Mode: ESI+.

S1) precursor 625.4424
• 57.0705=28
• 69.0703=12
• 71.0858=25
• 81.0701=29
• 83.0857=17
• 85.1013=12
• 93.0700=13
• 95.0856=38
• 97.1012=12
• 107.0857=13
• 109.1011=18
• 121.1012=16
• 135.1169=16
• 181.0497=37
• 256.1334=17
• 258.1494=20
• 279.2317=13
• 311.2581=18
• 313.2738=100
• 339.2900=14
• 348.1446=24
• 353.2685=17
Low-mass fragments fit 135.1169 C10H15+, 121.1012 C9H13+, 109.1011 C8H13+, 107.0857 C8H11+, 97.1012 C7H13+, 95.0856 C7H11+, 93.0700 C7H9+, 85.1013 C6H13+, 83.0857 C6H11+, 81.0701 C6H9+, 71.0858 C5H11+, 69.0703 C5H9+. No confident formula. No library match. RT 421 s.

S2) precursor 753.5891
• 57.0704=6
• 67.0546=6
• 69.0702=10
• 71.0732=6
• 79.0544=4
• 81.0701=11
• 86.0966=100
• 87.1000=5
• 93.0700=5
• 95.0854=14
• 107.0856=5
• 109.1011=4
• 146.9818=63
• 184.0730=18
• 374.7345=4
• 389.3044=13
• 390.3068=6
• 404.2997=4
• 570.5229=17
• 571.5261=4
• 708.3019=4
Tentatively the lipid SM 36:1;O2 (C41H83N2O6P, [M+Na]+). RT 413 s.
Assigned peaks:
- 57.0704 = C4H9+
- 67.0546 = C5H7+
- 69.0702 = C5H9+
- 79.0544 = C6H7+
- 81.0701 = C6H9+
- 86.0966 = C5H12N+
- 93.0700 = C7H9+
- 95.0854 = C7H11+
- 107.0856 = C8H11+
- 146.9818 = C2H5NaO4P+
- 389.3044 = C25H41O3+
- 570.5229 = C36H69NNaO2+

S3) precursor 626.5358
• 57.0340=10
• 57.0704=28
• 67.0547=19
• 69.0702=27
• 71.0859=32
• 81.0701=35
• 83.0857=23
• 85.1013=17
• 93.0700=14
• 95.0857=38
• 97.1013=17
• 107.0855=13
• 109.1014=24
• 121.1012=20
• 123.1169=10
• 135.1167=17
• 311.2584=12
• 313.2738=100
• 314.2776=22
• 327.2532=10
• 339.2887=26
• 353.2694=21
C37H72NO6+; most likely C37H68O6 as [M+NH4]+. No structure assigned. Class: Glycerolipids. RT 417 s.
Assigned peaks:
- 57.0340 = C3H5O+
- 57.0704 = C4H9+
- 67.0547 = C5H7+
- 69.0702 = C5H9+
- 71.0859 = C5H11+
- 81.0701 = C6H9+
- 83.0857 = C6H11+
- 85.1013 = C6H13+
- 93.0700 = C7H9+
- 95.0857 = C7H11+
- 97.1013 = C7H13+
- 107.0855 = C8H11+
- 109.1014 = C8H13+
- 121.1012 = C9H13+
- 123.1169 = C9H15+
- 135.1167 = C10H15+
- 311.2584 = C19H35O3+
- 313.2738 = C19H37O3+
- 327.2532 = C19H35O4+
- 339.2887 = C21H39O3+
- 353.2694 = C21H37O4+

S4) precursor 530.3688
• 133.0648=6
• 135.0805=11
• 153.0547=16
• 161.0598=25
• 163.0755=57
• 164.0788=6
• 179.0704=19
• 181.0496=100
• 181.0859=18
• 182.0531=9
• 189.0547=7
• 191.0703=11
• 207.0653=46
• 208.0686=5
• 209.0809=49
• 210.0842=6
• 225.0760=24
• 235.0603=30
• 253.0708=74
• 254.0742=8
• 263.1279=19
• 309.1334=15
C28H52NO8+; most likely C28H48O8 as [M+NH4]+. No structure assigned. RT 415 s.
Assigned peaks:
- 133.0648 = C9H9O+
- 135.0805 = C9H11O+
- 153.0547 = C8H9O3+
- 161.0598 = C10H9O2+
- 163.0755 = C10H11O2+
- 179.0704 = C10H11O3+
- 181.0496 = C9H9O4+
- 181.0859 = C10H13O3+
- 189.0547 = C11H9O3+
- 191.0703 = C11H11O3+
- 207.0653 = C11H11O4+
- 209.0809 = C11H13O4+
- 225.0760 = C11H13O5+
- 235.0603 = C12H11O5+
- 253.0708 = C12H13O6+
- 263.1279 = C15H19O4+

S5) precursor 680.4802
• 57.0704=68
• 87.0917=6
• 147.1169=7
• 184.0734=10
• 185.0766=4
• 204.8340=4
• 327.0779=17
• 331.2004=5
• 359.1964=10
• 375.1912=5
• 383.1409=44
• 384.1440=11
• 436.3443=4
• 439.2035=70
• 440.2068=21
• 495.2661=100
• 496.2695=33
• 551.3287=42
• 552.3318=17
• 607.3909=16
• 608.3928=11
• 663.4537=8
[M+NH4]+ of C42H63O4P; a weak lead is Tris(2,4-di-tert-butylphenyl)phosphate, CC(C)(C)c1ccc(OP(=O)(Oc2ccc(C(C)(C)C)cc2C(C)(C)C)Oc2ccc(C(C)(C)C)cc2C(C)(C)C)c(C(C)(C)C)c1 or something close to it. Class: Organic phosphoric acids and derivatives. RT 413 s.
Assigned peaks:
- 57.0704 = C4H9+
- 147.1169 = C11H15+
- 184.0734 = C5H15NO4P+
- 327.0779 = C18H16O4P+
- 383.1409 = C22H24O4P+
- 439.2035 = C26H32O4P+
- 495.2661 = C30H40O4P+
- 551.3287 = C34H48O4P+
- 607.3909 = C38H56O4P+ (C4H11N lost)
- 663.4537 = C42H64O4P+ (NH3 lost)
Structure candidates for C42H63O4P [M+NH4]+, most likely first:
- 35% Tris(2,4-di-tert-butylphenyl)phosphate, CC(C)(C)c1ccc(OP(=O)(Oc2ccc(C(C)(C)C)cc2C(C)(C)C)Oc2ccc(C(C)(C)C)cc2C(C)(C)C)c(C(C)(C)C)c1
- 65% other

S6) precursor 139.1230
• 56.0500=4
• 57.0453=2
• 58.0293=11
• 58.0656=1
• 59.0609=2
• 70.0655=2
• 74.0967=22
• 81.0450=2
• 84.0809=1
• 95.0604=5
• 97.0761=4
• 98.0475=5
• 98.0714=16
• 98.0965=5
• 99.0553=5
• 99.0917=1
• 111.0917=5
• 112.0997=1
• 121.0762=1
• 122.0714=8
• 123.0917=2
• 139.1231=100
Tentative composition C8H15N2+. A better scan would help confirm this. RT 420 s.
Assigned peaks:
- 56.0500 = C3H6N+ (C5H9N lost)
- 57.0453 = C2H5N2+ (C6H10 lost)
- 58.0656 = C3H8N+ (C5H7N lost)
- 59.0609 = C2H7N2+ (C6H8 lost)
- 70.0655 = C4H8N+ (C4H7N lost)
- 74.0967 = C4H12N+ (C4H3N lost)
- 81.0450 = C4H5N2+ (C4H10 lost)
- 84.0809 = C5H10N+ (C3H5N lost)
- 95.0604 = C5H7N2+ (C3H8 lost)
- 97.0761 = C5H9N2+ (C3H6 lost)
- 98.0965 = C6H12N+ (C2H3N lost)
- 99.0917 = C5H11N2+ (C3H4 lost)
- 111.0917 = C6H11N2+ (C2H4 lost)
- 123.0917 = C7H11N2+ (CH4 lost)
- 139.1231 = C8H15N2+ precursor

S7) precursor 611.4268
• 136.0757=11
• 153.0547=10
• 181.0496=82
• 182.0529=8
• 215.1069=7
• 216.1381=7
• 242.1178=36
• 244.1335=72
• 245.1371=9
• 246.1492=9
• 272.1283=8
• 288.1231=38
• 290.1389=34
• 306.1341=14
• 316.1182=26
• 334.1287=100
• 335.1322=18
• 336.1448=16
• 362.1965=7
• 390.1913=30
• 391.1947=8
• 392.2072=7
Low-mass fragments fit 153.0547 C8H9O3+, 136.0757 C8H10NO+. No confident formula. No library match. RT 415 s.

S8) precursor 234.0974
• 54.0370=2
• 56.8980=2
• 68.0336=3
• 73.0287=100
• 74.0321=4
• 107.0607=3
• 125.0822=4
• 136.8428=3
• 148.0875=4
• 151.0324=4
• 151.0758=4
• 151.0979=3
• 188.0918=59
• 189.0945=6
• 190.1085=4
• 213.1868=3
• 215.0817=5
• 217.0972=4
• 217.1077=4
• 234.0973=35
C9H16NO6+; most likely C9H15NO6 as [M+H]+. No structure assigned. Class: Carboxylic acids and derivatives. A better scan would help confirm this. RT 422 s.
Assigned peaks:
- 73.0287 = C3H5O2+
- 188.0918 = C8H14NO4+ (CH2O2 lost)
- 234.0973 = C9H16NO6+ precursor
Structure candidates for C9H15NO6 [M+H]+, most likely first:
- 41% 2-[bis(2-formyloxyethyl)amino]ethyl formate, O=COCCN(CCOC=O)CCOC=O
- 4% 3-[bis(2-formyloxyethyl)amino]propanoic acid, O=COCCN(CCOC=O)CCC(=O)O
- 55% other

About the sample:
Sample origin: Homo sapiens
Instrument: Q Exactive
Material: human milk
Tags: Human milk, Breastmilk
